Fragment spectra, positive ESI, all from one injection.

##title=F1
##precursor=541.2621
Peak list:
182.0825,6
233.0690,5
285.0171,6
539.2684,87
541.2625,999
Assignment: Tentative composition C22H46KO12+. This ion alone may not settle the call. Retention 169 s.

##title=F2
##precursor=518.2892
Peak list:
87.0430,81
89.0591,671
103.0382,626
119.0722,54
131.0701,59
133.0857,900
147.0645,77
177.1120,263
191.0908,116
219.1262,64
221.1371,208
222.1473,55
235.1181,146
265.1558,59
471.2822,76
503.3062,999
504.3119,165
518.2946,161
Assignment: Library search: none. Formula: undetermined. Fragments with one fitting formula: 103.0382 C4H7O3+, 89.0591 C4H9O2+. Often a marker: 89.0591 (polyethylene glycol unit); isomers are possible. Retention 173 s.

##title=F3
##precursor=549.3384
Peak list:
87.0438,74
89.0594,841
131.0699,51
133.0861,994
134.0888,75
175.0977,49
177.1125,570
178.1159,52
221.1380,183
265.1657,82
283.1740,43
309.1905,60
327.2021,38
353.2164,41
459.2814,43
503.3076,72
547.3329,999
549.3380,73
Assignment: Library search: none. Formula: undetermined. Fragments with one fitting formula: 89.0594 C4H9O2+, 87.0438 C4H7O2+. Often a marker: 89.0594 (polyethylene glycol unit); isomers are possible. Retention 174 s.

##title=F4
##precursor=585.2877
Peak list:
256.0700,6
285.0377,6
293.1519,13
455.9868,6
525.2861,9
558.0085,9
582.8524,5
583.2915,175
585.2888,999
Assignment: Tentative composition C24H50KO13+. This scan alone may not settle the call. Retention 174 s.

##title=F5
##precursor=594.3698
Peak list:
87.0438,80 <C4H7O2+>
89.0595,799 <C4H9O2+>
90.0629,50
131.0709,60 <C6H11O3+>
133.0858,951 <C6H13O3+>
134.0901,61
175.0963,60 <C8H15O4+>
177.1123,545 <C8H17O4+>
178.1144,63
221.1395,184 <C10H21O5+>
265.1653,90 <C12H25O6+>
283.1758,43 <C12H27O7+>
309.1909,66 <C14H29O7+>
353.2188,49
371.2293,39
547.3339,52 <C24H51O13+ loss of CH5NO>
591.3592,999
592.3623,428
Assignment: Likely formula C25H52O14 ([M+NH4]+, ion C25H56NO14+). Confidence 0.89. Retention 178 s.
Chance of each structure for C25H52O14 [M+NH4]+: OCCOCCOCCOCCOCCOCCOCCOCCOCCOCCOCCOCCOCO (in silico) (0.08); OCCOCCOCCOCCOCCOCCOCCOCCOCCOCCOCCOCC(O)CO (in silico) (0.05); none of these (0.87)

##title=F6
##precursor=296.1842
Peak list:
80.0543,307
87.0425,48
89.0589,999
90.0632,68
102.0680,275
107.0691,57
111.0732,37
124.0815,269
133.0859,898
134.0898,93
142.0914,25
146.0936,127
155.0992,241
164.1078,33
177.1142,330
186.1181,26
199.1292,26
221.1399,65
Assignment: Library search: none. Formula candidates: C16H26NO4+ (50% of fragment height). Fragments with one fitting formula: 89.0589 C4H9O2+. Often a marker: 89.0589 (polyethylene glycol unit); isomers are possible. Retention 179 s.

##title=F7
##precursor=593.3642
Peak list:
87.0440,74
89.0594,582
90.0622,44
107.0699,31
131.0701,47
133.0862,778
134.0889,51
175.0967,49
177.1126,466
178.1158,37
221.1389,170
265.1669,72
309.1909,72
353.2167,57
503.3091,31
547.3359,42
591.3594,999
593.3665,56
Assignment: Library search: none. Formula: undetermined. Fragments with one fitting formula: 89.0594 C4H9O2+, 87.0440 C4H7O2+. Often a marker: 89.0594 (polyethylene glycol unit); isomers are possible. Retention 180 s.

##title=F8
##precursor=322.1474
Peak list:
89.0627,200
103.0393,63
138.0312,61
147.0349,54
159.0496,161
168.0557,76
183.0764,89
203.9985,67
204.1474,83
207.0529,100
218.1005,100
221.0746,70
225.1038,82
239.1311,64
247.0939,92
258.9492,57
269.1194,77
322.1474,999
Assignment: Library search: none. Formula: undetermined. Fragments with one fitting formula: 103.0393 C4H7O3+. Retention 181 s.

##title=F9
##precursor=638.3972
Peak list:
87.0428,185
89.0593,819 <C4H9O2+>
133.0858,999 <C6H13O3+>
175.0981,111
177.1122,763 <C8H17O4+>
219.1220,139 <C10H19O5+>
221.1402,137 <C13H19NO2+•>
265.1654,113 <C12H25O6+>
299.1272,104 <C18H19O4+>
319.1288,144
353.2202,133
461.1161,99
471.2968,123
583.3066,170
619.3125,178
635.3850,878
636.3884,502
638.3968,824 <C27H60NO15+ precursor>
Assignment: Likely formula C27H56O15 ([M+NH4]+, ion C27H60NO15+). Confidence 0.85. Retention 181 s.
Chance of each structure for C27H56O15 [M+NH4]+: OCCOCCOCCOCCOCCOCCOCCOCCOCCOCCOCCOCCOCCOCO (in silico) (0.06); OCCOCCOCCOCCOCCOCCOCCOCCOCCOCCOCCOCCOCC(O)CO (in silico) (0.05); none of these (0.89)

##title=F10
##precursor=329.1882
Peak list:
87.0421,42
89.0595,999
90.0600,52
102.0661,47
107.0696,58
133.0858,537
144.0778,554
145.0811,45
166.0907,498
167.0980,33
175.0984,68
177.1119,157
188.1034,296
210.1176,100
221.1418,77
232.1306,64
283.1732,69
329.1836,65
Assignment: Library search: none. Formula: undetermined. Fragments with one fitting formula: 107.0696 C4H11O3+, 89.0595 C4H9O2+. Often a marker: 89.0595 (polyethylene glycol unit); isomers are possible. Retention 182 s.

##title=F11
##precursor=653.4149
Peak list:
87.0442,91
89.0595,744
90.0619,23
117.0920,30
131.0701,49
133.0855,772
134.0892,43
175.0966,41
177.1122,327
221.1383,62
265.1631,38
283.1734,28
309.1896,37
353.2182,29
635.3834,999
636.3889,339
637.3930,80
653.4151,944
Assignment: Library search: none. Formula: undetermined. Fragments with one fitting formula: 89.0595 C4H9O2+, 87.0442 C4H7O2+. Often a marker: 89.0595 (polyethylene glycol unit); isomers are possible. Retention 183 s.

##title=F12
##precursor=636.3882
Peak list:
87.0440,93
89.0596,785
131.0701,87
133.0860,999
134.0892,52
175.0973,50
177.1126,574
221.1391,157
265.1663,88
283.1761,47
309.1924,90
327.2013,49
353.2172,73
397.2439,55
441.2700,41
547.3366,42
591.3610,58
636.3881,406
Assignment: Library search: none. Formula: undetermined. Fragments with one fitting formula: 89.0596 C4H9O2+, 87.0440 C4H7O2+. Often a marker: 89.0596 (polyethylene glycol unit); isomers are possible. Retention 183 s.

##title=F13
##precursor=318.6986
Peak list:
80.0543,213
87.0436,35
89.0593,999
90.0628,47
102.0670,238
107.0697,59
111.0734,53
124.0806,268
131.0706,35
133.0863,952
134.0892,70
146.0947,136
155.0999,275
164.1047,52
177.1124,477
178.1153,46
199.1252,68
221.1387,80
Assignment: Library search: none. Formula: undetermined. Fragments with one fitting formula: 107.0697 C4H11O3+, 89.0593 C4H9O2+. Often a marker: 89.0593 (polyethylene glycol unit); isomers are possible. Retention 184 s.

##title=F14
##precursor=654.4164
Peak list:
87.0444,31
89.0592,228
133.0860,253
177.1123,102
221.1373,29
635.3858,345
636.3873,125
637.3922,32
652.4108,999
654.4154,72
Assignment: Tentatively HO-PEG14-OH, OCCOCCOCCOCCOCCOCCOCCOCCOCCOCCOCCOCCOCCOCCO (C28H58O15, [M+NH4]+). What was isolated is the M+2 isotope of that ion. Confidence 0.66. Retention 184 s.

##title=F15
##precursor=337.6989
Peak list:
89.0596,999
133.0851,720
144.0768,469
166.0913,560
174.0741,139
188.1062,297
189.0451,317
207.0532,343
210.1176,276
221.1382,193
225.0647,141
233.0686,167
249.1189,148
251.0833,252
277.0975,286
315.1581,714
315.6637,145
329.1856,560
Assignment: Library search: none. Formula: undetermined. Fragments with one fitting formula: 89.0596 C4H9O2+. Often a marker: 89.0596 (polyethylene glycol unit); isomers are possible. Retention 184 s.

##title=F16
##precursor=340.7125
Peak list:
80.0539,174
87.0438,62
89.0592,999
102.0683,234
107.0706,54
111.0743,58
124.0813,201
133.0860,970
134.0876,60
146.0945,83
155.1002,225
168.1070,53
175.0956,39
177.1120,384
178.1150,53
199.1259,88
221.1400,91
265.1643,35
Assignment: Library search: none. Formula: undetermined. Fragments with one fitting formula: 107.0706 C4H11O3+, 89.0592 C4H9O2+, 87.0438 C4H7O2+. Often a marker: 89.0592 (polyethylene glycol unit); isomers are possible. Retention 188 s.

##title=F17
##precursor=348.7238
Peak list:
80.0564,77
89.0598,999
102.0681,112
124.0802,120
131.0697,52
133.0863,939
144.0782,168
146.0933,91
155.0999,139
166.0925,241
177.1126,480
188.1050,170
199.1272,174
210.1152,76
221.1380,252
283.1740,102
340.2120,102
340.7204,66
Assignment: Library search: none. Formula: undetermined. Fragments with one fitting formula: 133.0863 C6H13O3+, 89.0598 C4H9O2+. Often a marker: 133.0863 (polyethylene glycol unit), 89.0598 (polyethylene glycol unit); isomers are possible. Retention 188 s.

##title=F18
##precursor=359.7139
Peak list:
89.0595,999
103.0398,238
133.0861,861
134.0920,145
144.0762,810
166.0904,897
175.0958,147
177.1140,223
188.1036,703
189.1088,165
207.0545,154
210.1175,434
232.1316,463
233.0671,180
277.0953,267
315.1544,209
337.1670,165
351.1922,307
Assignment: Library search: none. Formula: undetermined. Fragments with one fitting formula: 144.0762 C5H10N3O2+, 103.0398 C4H7O3+, 89.0595 C4H9O2+. Often a marker: 89.0595 (polyethylene glycol unit); isomers are possible. Retention 189 s.

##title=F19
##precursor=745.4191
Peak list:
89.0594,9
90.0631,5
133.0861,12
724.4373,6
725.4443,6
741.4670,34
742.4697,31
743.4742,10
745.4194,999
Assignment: Tentative composition C32H66NaO17+. This scan alone may not settle the call. Retention 190 s.

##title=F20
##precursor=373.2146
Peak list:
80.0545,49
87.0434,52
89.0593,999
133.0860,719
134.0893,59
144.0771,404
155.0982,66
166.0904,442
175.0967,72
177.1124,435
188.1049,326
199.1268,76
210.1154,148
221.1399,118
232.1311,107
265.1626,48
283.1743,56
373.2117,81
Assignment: Likely magnesium adduct ion: MgC11H33N4O8+. Confidence 0.58. Retention 190 s.

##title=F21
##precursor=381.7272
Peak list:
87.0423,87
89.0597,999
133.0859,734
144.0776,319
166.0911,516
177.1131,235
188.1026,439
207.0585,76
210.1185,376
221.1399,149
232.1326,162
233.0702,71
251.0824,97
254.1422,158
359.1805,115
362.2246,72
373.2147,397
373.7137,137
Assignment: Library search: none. Formula: undetermined. Fragments with one fitting formula: 89.0597 C4H9O2+. Often a marker: 89.0597 (polyethylene glycol unit); isomers are possible. Retention 191 s.

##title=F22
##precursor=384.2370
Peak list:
80.0546,99
87.0437,45 <C4H7O2+>
89.0594,937 <C4H9O2+>
90.0623,57
102.0674,172
107.0700,48 <C4H11O3+>
124.0816,210
131.0695,43 <C6H11O3+>
133.0862,999 <C6H13O3+>
134.0887,60
146.0945,93
155.0997,288
164.1053,85
168.1066,62
177.1128,553 <C8H17O4+>
199.1253,131
221.1387,131 <C10H21O5+ loss of C10H13NO>
243.1527,41
Assignment: Tentative composition C20H34NO6+. This ion alone may not settle the call. Confidence 0.62. Retention 194 s.

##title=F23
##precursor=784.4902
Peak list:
87.0449,26 <C4H7O2+>
89.0598,260 <C4H9O2+ (piece *CCOCCO)>
90.0635,11
131.0716,36
133.0864,226 <C6H13O3+ (piece *CCOCCOCCO)>
135.0978,11
175.0972,14 <C8H15O4+>
177.1131,136 <C8H17O4+ (piece *CCOCCOCCOCCO)>
178.1142,15
221.1374,16 <C10H21O5+ (piece *CCOCCOCCOCCOCCO)>
283.1782,12
371.2279,9
441.2706,11
767.4006,13
767.4627,106 <C34H71O18+ loss of NH3>
768.4751,42
769.4690,16
784.4932,999 <C34H74NO18+ precursor>
Assignment: Likely HO-PEG17-OH, OCCOCCOCCOCCOCCOCCOCCOCCOCCOCCOCCOCCOCCOCCOCCOCCOCCO (C34H70O18, [M+NH4]+). Confidence 0.79. Retention 194 s.
Chance of each structure for C34H70O18 [M+NH4]+: HO-PEG17-OH, OCCOCCOCCOCCOCCOCCOCCOCCOCCOCCOCCOCCOCCOCCOCCOCCOCCO (0.79); none of these (0.21)

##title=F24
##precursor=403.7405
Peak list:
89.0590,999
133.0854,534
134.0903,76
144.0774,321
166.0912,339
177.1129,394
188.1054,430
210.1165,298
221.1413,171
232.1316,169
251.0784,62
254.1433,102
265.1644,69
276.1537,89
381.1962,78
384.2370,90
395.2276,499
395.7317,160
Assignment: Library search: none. Formula: undetermined. Fragments with one fitting formula: 89.0590 C4H9O2+. Often a marker: 89.0590 (polyethylene glycol unit); isomers are possible. Retention 194 s.

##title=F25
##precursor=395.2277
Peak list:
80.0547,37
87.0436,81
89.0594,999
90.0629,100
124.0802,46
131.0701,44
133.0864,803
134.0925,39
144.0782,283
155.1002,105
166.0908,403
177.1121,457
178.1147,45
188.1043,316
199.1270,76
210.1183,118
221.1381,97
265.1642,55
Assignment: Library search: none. Formula: undetermined. Fragments with one fitting formula: 133.0864 C6H13O3+, 89.0594 C4H9O2+, 87.0436 C4H7O2+. Often a marker: 133.0864 (polyethylene glycol unit), 89.0594 (polyethylene glycol unit); isomers are possible. Retention 195 s.

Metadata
Source: Homo sapiens
Instrument: maXis impact HD
Material: stool (fecal swab)
Extract: 90% ethanol-water
Method: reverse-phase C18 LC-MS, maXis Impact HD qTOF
Data set: American Gut Phase 1 - Metabolomics
Accession: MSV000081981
